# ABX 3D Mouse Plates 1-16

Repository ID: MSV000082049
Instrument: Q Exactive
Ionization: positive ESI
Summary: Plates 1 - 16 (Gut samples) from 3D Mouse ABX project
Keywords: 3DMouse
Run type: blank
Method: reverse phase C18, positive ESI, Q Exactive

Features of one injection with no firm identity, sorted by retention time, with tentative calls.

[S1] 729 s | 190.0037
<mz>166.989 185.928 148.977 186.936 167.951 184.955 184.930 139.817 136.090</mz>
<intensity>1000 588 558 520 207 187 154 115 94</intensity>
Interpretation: Reads as inorganic or metal-containing ion.

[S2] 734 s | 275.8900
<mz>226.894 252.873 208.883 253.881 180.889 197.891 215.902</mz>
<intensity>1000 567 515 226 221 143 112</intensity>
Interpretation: Reads as inorganic or metal-containing ion.

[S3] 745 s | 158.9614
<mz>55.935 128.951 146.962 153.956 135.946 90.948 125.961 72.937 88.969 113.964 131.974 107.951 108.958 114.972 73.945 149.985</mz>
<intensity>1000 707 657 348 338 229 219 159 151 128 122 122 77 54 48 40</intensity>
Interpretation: Reads as inorganic or metal-containing ion.

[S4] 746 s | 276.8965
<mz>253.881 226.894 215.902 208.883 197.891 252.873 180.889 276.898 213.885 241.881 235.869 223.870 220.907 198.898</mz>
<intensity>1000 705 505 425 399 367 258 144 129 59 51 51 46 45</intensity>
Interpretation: Reads as inorganic or metal-containing ion.
